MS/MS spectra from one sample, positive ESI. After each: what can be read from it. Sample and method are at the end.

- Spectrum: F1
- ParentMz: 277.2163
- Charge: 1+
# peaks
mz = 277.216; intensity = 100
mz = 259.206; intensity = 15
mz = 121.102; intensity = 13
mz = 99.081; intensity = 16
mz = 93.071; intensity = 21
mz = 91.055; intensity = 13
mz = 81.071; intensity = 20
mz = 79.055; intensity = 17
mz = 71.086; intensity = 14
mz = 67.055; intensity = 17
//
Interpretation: Fragments with one fitting formula: 121.102 C9H13+, 99.081 C6H11O+, 93.071 C7H9+, 91.055 C7H7+. Commonly read as 91.055 (benzyl or tropylium), though other structures fit. Elutes at 3.6 min.

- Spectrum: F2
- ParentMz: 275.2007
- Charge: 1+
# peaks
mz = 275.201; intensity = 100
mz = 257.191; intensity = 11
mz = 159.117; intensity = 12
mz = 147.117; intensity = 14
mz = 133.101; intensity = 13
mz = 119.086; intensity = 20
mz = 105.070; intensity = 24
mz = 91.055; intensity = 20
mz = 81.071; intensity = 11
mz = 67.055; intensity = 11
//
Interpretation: Fragments with one fitting formula: 159.117 C12H15+, 147.117 C11H15+, 133.101 C10H13+, 119.086 C9H11+, 105.070 C8H9+, 91.055 C7H7+. Commonly read as 91.055 (benzyl or tropylium), though other structures fit. Elutes at 3.9 min.

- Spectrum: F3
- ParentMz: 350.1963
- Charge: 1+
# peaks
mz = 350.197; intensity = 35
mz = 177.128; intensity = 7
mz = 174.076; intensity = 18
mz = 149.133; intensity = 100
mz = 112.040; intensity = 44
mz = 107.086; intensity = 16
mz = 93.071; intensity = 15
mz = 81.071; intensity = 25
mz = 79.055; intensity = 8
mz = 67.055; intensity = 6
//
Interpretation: Fragments with one fitting formula: 174.076 C7H12NO4+, 149.133 C11H17+, 112.040 C5H6NO2+, 107.086 C8H11+, 93.071 C7H9+. Elutes at 3.9 min.

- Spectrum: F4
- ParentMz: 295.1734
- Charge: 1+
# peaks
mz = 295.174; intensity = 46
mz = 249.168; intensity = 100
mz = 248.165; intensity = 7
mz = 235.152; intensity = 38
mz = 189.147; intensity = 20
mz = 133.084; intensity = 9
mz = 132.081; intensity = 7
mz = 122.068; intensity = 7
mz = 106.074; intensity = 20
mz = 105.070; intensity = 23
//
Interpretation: Fragments with one fitting formula: 105.070 C8H9+. Elutes at 2.8 min.

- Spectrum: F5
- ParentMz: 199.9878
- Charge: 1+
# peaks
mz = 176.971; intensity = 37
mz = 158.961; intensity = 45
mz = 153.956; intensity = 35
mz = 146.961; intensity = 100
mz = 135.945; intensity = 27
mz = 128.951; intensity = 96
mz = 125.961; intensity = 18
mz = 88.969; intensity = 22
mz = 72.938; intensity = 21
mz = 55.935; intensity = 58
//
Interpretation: Reads as inorganic or metal-containing ion. Confidence 0.80. Elutes at 2.6 min.

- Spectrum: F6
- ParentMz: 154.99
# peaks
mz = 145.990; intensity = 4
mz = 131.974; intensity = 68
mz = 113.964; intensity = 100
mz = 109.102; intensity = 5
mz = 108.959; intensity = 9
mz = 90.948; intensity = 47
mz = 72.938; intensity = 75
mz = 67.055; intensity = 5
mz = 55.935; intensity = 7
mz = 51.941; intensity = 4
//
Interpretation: Reads as inorganic or metal-containing ion. Confidence 0.80. Elutes at 2.9 min.

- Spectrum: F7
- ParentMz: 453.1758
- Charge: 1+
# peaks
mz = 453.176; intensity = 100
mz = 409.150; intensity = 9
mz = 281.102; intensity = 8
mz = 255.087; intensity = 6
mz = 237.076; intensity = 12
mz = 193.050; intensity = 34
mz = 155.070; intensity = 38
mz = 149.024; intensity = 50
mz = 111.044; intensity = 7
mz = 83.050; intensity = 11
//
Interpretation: Fragments with one fitting formula: 155.070 C8H11O3+, 111.044 C6H7O2+. Elutes at 3.4 min.

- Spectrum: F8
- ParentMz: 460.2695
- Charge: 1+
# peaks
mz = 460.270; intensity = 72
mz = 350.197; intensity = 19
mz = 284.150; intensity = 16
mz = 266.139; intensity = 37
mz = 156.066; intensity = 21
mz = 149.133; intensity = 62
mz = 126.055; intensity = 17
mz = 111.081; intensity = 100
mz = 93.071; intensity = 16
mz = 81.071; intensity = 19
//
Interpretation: Fragments with one fitting formula: 156.066 C7H10NO3+, 149.133 C11H17+, 126.055 C6H8NO2+, 111.081 C7H11O+. Elutes at 4.0 min.

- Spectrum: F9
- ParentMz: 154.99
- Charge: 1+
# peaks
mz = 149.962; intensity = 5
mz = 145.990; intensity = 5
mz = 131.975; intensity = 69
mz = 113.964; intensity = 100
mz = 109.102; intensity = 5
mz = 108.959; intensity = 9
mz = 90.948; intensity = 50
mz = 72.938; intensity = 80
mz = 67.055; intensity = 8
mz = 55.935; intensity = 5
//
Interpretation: Reads as inorganic or metal-containing ion. Confidence 0.80. Elutes at 3.9 min.

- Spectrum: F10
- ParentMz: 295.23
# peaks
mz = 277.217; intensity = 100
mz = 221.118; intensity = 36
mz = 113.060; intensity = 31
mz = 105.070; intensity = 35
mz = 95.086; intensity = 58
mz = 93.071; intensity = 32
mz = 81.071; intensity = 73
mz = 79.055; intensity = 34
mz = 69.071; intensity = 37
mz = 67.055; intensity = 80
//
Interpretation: Fragments with one fitting formula: 95.086 C7H11+. Elutes at 3.9 min.

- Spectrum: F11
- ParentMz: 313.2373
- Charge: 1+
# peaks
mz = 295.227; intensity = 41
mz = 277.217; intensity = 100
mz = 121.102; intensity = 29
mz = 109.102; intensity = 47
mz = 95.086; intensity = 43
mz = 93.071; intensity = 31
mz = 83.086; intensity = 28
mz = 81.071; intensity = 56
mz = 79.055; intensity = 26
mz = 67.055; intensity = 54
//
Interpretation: Fragments with one fitting formula: 121.102 C9H13+, 109.102 C8H13+, 95.086 C7H11+, 93.071 C7H9+. Elutes at 3.2 min.

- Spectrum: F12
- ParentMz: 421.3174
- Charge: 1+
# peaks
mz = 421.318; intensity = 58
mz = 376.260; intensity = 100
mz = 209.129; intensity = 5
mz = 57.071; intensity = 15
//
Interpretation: Unknown. Elutes at 3.8 min.

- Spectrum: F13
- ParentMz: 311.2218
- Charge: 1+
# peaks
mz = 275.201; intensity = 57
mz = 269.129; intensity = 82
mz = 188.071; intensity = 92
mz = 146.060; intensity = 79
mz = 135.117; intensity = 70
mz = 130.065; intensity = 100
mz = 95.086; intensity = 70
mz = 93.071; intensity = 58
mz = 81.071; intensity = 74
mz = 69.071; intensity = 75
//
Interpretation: Fragments with one fitting formula: 135.117 C10H15+, 130.065 C9H8N+, 95.086 C7H11+. Commonly read as 130.065 (indole methylene), though other structures fit. Elutes at 3.1 min.

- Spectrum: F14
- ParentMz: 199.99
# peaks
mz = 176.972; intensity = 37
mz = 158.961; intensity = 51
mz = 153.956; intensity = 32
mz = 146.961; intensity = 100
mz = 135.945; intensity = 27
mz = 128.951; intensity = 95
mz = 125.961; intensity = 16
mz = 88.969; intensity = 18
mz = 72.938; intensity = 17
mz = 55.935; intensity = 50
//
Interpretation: Reads as inorganic or metal-containing ion. Confidence 0.80. Elutes at 2.7 min.

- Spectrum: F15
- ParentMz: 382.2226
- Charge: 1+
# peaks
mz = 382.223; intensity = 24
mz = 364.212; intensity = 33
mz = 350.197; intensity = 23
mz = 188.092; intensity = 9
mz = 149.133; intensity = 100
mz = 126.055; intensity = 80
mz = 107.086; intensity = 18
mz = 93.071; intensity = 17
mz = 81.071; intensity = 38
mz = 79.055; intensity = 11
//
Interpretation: Fragments with one fitting formula: 149.133 C11H17+, 126.055 C6H8NO2+, 107.086 C8H11+, 93.071 C7H9+. Elutes at 3.5 min.

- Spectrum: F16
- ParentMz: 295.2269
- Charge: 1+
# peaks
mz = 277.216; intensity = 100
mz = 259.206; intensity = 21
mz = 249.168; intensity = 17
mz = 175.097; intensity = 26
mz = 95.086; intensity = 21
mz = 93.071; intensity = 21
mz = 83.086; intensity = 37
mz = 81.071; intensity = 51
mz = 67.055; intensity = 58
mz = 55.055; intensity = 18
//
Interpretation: Fragments with one fitting formula: 95.086 C7H11+, 93.071 C7H9+. Elutes at 3.6 min.

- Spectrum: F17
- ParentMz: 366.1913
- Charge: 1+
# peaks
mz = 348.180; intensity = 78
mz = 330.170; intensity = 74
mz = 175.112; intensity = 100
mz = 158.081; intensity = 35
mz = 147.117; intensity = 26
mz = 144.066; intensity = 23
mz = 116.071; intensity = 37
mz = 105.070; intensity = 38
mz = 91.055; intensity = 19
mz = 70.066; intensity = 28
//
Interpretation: Fragments with one fitting formula: 158.081 C7H12NO3+, 147.117 C11H15+, 144.066 C6H10NO3+, 116.071 C5H10NO2+, 105.070 C8H9+, 91.055 C7H7+. Commonly read as 91.055 (benzyl or tropylium), though other structures fit. Elutes at 3.7 min.

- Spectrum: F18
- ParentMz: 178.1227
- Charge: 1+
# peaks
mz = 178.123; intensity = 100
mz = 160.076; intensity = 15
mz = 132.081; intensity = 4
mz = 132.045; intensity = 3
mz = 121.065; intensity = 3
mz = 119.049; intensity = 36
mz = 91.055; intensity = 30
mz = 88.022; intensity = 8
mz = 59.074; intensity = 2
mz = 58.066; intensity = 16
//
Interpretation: Fragments with one fitting formula: 132.081 C9H10N+, 121.065 C8H9O+, 91.055 C7H7+. Commonly read as 91.055 (benzyl or tropylium), though other structures fit. Elutes at 2.7 min.

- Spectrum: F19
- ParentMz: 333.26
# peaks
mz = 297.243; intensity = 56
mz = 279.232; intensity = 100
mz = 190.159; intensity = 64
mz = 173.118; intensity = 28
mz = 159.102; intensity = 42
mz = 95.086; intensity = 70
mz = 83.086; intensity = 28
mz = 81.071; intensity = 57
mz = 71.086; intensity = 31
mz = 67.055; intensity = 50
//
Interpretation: Fragments with one fitting formula: 95.086 C7H11+. Elutes at 3.9 min.

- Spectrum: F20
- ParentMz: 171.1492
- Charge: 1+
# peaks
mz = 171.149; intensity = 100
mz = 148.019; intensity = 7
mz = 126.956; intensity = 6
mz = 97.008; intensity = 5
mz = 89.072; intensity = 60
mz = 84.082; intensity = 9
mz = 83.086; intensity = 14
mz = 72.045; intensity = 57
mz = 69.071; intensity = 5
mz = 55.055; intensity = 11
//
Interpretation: Fragments with one fitting formula: 89.072 C3H9N2O+. Elutes at 2.6 min.

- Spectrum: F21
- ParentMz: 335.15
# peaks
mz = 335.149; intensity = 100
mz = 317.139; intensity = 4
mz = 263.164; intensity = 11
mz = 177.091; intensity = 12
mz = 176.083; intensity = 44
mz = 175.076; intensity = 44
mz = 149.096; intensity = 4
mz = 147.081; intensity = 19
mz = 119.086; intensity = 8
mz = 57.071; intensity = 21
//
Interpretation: Fragments with one fitting formula: 149.096 C10H13O+, 119.086 C9H11+. Elutes at 3.5 min.

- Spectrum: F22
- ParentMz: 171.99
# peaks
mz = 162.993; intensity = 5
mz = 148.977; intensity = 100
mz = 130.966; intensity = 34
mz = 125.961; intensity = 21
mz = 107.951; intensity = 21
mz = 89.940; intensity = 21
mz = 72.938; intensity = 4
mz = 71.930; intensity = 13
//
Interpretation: Reads as inorganic or metal-containing ion. Confidence 0.80. Elutes at 2.6 min.

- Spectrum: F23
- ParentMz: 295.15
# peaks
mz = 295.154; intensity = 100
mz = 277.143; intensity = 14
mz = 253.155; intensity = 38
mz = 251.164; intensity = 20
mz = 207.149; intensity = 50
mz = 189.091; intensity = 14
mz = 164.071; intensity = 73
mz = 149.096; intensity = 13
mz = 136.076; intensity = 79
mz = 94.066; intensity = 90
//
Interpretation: Fragments with one fitting formula: 94.066 C6H8N+. Elutes at 2.7 min.

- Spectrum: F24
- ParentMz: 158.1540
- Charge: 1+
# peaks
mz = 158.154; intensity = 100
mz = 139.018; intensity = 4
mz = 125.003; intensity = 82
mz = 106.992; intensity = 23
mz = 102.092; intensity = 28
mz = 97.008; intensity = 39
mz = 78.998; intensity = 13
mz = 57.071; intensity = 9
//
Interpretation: Fragments with one fitting formula: 102.092 C5H12NO+. Elutes at 3.3 min.

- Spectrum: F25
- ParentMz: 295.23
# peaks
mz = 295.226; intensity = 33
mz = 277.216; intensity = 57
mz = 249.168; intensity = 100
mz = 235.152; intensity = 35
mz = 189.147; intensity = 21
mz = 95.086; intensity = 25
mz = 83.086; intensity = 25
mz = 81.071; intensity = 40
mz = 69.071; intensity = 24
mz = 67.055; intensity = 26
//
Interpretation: Fragments with one fitting formula: 95.086 C7H11+. Elutes at 3.2 min.

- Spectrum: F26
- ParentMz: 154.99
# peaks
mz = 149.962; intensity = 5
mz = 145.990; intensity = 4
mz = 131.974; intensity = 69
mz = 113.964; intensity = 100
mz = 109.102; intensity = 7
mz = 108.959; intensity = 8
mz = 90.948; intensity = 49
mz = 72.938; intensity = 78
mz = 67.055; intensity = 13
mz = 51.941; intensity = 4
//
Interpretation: Reads as inorganic or metal-containing ion. Confidence 0.80. Elutes at 3.3 min.

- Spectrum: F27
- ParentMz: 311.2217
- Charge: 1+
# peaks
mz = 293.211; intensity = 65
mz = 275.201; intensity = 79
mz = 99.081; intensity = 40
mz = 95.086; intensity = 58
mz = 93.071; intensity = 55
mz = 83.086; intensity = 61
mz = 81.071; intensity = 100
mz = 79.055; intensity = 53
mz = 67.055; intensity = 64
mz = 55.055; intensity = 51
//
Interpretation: Fragments with one fitting formula: 99.081 C6H11O+, 95.086 C7H11+, 93.071 C7H9+. Elutes at 3.9 min.

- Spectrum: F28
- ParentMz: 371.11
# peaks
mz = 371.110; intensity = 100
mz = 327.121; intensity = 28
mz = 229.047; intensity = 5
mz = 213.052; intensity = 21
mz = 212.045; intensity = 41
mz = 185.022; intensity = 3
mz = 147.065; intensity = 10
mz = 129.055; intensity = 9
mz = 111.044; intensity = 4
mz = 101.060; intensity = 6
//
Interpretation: Fragments with one fitting formula: 147.065 C6H11O4+, 129.055 C6H9O3+, 111.044 C6H7O2+, 101.060 C5H9O2+. Elutes at 3.5 min.

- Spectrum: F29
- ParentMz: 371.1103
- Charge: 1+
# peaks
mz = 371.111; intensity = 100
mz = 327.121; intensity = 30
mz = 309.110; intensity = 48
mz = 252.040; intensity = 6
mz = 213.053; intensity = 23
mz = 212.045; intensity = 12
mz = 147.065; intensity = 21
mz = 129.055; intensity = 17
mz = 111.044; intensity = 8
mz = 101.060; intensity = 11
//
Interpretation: Fragments with one fitting formula: 147.065 C6H11O4+, 129.055 C6H9O3+, 111.044 C6H7O2+, 101.060 C5H9O2+. Elutes at 3.0 min.

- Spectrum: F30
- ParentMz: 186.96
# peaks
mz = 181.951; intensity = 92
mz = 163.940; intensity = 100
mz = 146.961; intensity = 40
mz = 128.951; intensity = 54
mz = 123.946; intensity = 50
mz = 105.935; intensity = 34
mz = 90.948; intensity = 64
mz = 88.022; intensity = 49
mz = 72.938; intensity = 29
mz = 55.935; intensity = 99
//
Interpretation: Reads as inorganic or metal-containing ion. Confidence 0.80. Elutes at 2.6 min.

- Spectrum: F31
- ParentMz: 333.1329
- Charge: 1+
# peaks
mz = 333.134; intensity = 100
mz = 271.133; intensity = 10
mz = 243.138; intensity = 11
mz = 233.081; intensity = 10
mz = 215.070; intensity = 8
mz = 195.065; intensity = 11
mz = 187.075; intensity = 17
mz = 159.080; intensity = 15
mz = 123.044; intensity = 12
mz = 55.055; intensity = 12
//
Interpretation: Fragments with one fitting formula: 159.080 C11H11O+, 123.044 C7H7O2+. Elutes at 2.7 min.

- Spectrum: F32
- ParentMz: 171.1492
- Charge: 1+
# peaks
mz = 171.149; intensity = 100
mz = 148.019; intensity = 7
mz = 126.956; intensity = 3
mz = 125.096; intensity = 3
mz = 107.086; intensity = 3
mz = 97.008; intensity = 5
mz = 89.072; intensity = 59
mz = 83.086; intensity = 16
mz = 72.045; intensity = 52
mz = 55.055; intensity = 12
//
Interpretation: Fragments with one fitting formula: 125.096 C8H13O+, 89.072 C3H9N2O+. Elutes at 3.9 min.

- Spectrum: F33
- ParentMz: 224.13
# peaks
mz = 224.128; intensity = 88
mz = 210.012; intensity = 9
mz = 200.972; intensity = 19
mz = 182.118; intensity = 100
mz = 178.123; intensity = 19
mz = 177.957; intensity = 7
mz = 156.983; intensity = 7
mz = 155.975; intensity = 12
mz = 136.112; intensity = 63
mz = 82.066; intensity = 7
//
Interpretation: Fragments with one fitting formula: 136.112 C9H14N+, 82.066 C5H8N+. Elutes at 3.0 min.

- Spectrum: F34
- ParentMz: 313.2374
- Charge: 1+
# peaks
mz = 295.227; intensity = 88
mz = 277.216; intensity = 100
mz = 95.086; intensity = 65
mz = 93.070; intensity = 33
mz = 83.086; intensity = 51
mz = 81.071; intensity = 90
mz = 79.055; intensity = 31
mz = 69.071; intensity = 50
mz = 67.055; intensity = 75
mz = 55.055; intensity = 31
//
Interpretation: Fragments with one fitting formula: 95.086 C7H11+, 93.070 C7H9+. Elutes at 4.1 min.

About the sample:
Source: Nigrospora oryzae
Mass spectrometer: Q Exactive Plus
Preparation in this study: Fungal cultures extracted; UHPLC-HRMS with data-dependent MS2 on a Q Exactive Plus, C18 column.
Method: UHPLC-HRMS ddMS2 C18 Q Exactive Plus
Dataset: environmental fungi dataset 01
